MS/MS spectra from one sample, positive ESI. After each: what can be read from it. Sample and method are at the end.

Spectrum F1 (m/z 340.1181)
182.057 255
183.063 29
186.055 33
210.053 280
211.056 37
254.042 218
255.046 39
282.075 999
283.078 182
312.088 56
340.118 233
Ion formula probably C19H18NO5+. RT 3.2 min.
Peak assignments: 210.053 C13H8NO2+; 254.042 C14H8NO4+; 282.075 C16H12NO4+; 340.118 C19H18NO5+ precursor

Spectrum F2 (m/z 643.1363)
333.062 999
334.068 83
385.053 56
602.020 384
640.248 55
Ion formula probably C24H28N8NaO8S2+. RT 3.9 min.

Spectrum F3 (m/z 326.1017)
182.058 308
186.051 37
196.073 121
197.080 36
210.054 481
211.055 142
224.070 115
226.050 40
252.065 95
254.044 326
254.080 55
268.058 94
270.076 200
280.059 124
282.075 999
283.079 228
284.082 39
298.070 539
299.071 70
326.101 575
Likely formula C18H15NO5 ([M+H]+, ion C18H16NO5+). RT 2.9 min.
Peak assignments: 182.058 C12H8NO+; 196.073 C13H10NO+; 210.054 C13H8NO2+; 224.070 C14H10NO2+; 252.065 C15H10NO3+; 254.044 C14H8NO4+; 254.080 C15H12NO3+; 268.058 C15H10NO4+; 270.076 C15H12NO4+; 280.059 C16H10NO4+; 282.075 C16H12NO4+; 298.070 C16H12NO5+; 326.101 C18H16NO5+ precursor

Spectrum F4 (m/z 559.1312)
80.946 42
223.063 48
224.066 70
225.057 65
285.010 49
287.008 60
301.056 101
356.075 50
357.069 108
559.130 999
Likely siloxane background ion. A better scan would help confirm this. RT 8.5 min.

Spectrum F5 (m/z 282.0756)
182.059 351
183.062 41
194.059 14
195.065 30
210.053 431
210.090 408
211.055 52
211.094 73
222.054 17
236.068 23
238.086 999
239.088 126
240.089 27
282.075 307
Ion formula probably C16H12NO4+. RT 0.3 min.
Peak assignments: 182.059 C12H8NO+; 210.053 C13H8NO2+; 210.090 C14H12NO+; 238.086 C15H12NO2+; 282.075 C16H12NO4+ precursor

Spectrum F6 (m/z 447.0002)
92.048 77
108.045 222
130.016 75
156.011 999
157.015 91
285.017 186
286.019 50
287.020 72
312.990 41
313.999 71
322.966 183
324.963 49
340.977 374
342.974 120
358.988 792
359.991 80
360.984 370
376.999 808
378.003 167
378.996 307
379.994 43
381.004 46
Likely metal adduct ion. RT 3.1 min.

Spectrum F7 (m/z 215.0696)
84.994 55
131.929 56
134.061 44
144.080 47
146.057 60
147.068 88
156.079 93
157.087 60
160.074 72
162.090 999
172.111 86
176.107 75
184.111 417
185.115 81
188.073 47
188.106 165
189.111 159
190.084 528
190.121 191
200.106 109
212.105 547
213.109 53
Probably not a sample metabolite as such: calcium adduct ion, CaC8H14N3Na+. RT 5.6 min.

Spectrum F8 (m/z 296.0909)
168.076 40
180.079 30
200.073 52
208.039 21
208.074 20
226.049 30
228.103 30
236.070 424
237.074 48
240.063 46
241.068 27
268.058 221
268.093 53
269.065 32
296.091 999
Ion formula probably C17H14NO4+. RT 2.0 min.
Peak assignments: 180.079 C13H10N+; 208.074 C14H10NO+; 226.049 C13H8NO3+; 236.070 C15H10NO2+; 240.063 C14H10NO3+; 268.058 C15H10NO4+; 296.091 C17H14NO4+ precursor

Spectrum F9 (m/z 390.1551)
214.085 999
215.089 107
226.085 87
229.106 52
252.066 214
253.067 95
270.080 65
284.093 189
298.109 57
Likely formula C20H23NO7 ([M+H]+, ion C20H24NO7+). RT 3.1 min.
Peak assignments: 214.085 C13H12NO2+; 226.085 C14H12NO2+; 229.106 C11H17O5+

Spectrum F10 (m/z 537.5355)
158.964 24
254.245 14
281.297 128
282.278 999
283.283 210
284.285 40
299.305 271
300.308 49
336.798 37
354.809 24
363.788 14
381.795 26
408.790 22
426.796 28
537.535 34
[M+H]+ of C34H68N2O2; a weak lead is N-[2-(hexadecanoylamino)ethyl]hexadecanamide, CCCCCCCCCCCCCCCC(=O)NCCNC(=O)CCCCCCCCCCCCCCC or something close to it. RT 11.4 min.
Chance of each structure for C34H68N2O2 [M+H]+: N-[2-(hexadecanoylamino)ethyl]hexadecanamide, CCCCCCCCCCCCCCCC(=O)NCCNC(=O)CCCCCCCCCCCCCCC: 67%; other: 33%
Peak assignments: 282.278 C18H36NO+; 299.305 C18H39N2O+; 537.535 C34H69N2O2+ precursor

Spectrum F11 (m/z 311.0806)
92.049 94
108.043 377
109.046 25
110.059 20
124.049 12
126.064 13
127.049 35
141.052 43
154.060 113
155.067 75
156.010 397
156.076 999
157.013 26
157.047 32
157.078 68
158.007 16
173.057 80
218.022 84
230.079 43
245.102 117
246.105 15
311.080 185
Likely Sulfadimethoxine, COc1cc(NS(=O)(=O)c2ccc(N)cc2)nc(OC)n1 (C12H14N4O4S, [M+H]+). RT 3.9 min.
Chance of each structure for C12H14N4O4S [M+H]+: Sulfadimethoxine, COc1cc(NS(=O)(=O)c2ccc(N)cc2)nc(OC)n1: 79%; sulphamoprine, COc1cc(OC)nc(NS(=O)(=O)c2ccc(N)cc2)n1: 9%; Sulfadoxine, COc1ncnc(NS(=O)(=O)c2ccc(N)cc2)c1OC: 5%; other: 7%
Peak assignments: 92.049 C6H6N+ from *c1ccc(N)cc1; 108.043 C6H6NO+; 154.060 C6H8N3O2+ from *Nc1cc(OC)nc(OC)n1; 156.010 C6H6NO2S+ from *S(=O)(=O)c1ccc(N)cc1; 156.076 C6H10N3O2+ from *Nc1cc(OC)nc(OC)n1; 218.022 C6H8N3O4S+ from *S(=O)(=O)Nc1cc(OC)nc(OC)n1; 245.102 C12H13N4O2+; 311.080 C12H15N4O4S+ precursor

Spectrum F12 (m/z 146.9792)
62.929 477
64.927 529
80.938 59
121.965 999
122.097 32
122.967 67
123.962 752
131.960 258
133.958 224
Likely inorganic or metal-containing ion. RT 12.1 min.

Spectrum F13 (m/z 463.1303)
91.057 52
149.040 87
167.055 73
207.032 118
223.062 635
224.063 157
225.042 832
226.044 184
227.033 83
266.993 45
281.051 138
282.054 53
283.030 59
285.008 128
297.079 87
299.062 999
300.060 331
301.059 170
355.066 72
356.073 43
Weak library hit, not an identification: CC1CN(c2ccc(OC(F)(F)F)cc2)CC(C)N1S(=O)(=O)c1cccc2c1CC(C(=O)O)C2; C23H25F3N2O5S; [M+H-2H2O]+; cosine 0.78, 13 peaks. No formula scored well. RT 7.8 min.

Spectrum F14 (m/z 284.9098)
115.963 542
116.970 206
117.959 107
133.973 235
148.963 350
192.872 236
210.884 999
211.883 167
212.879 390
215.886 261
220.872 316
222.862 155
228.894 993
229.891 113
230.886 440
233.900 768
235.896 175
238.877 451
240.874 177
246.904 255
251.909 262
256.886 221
Likely inorganic or metal-containing ion. RT 10.4 min.

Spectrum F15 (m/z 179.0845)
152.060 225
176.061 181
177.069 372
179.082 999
The ion is C14H11+. RT 4.6 min.

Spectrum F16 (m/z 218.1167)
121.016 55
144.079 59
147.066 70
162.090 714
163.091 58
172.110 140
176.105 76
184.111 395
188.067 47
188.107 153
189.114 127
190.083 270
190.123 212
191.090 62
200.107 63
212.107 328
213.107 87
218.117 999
Tentatively O=Cc1cc2c3c(c1O)CCCN3CCC2 (C13H15NO2, [M+H]+). RT 5.6 min.
Chance of each structure for C13H15NO2 [M+H]+: O=Cc1cc2c3c(c1O)CCCN3CCC2: 56%; O=CC1(O)CCN2CCCc3cccc1c32: 5%; O=CC1CCN2CCCc3c(O)ccc1c32: 4%; other: 35%
Peak assignments: 144.079 C10H10N+; 162.090 C10H12NO+; 172.110 C12H14N+; 188.107 C12H14NO+; 190.123 C12H16NO+; 200.107 C13H14NO+; 218.117 C13H16NO2+ precursor

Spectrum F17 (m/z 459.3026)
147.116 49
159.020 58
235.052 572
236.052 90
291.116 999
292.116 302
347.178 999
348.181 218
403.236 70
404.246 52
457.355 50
Likely formula C28H43O3P ([M+H]+, ion C28H44O3P+). RT 9.4 min.

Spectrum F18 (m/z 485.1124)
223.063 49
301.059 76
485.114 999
The ion is C23H21F3N2NaO3S+. Another ion of the same compound would help confirm this. RT 7.8 min.

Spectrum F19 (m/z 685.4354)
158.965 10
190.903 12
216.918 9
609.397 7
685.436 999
Ion formula probably C42H63NaO4P+. Another ion of the same compound would help confirm this. RT 11.4 min.

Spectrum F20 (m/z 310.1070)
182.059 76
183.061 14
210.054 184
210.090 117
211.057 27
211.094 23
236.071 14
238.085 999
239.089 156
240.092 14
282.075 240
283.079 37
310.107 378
Ion formula probably C18H16NO4+. RT 2.8 min.
Peak assignments: 182.059 C12H8NO+; 210.054 C13H8NO2+; 210.090 C14H12NO+; 238.085 C15H12NO2+; 282.075 C16H12NO4+; 310.107 C18H16NO4+ precursor

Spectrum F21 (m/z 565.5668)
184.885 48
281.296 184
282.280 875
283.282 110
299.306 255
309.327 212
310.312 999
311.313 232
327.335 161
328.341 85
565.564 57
The ion is C36H73N2O2+. RT 9.3 min.
Peak assignments: 281.296 C18H37N2+; 282.280 C18H36NO+; 299.306 C18H39N2O+; 309.327 C20H41N2+; 327.335 C20H43N2O+; 565.564 C36H73N2O2+ precursor

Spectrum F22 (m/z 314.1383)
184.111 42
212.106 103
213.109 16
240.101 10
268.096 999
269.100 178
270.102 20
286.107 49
Likely Coumarin 314, CCOC(=O)c1cc2cc3c4c(c2oc1=O)CCCN4CCC3 (C18H19NO4, [M+H]+). RT 5.6 min.
Chance of each structure for C18H19NO4 [M+H]+: Coumarin 314, CCOC(=O)c1cc2cc3c4c(c2oc1=O)CCCN4CCC3: 89%; other: 11%
Peak assignments: 184.111 C13H14N+; 212.106 C14H14NO+; 268.096 C16H14NO3+; 286.107 C16H16NO4+

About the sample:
Organism or sample type: Mus musculus
Mass spectrometer: maXis
Study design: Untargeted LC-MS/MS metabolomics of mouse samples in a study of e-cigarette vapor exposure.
Run details: material: standard mix; extract: methanol; run type: standard; method: C18 reversed-phase UHPLC, positive mode, maXis Impact
Project: SEED - - E-cig
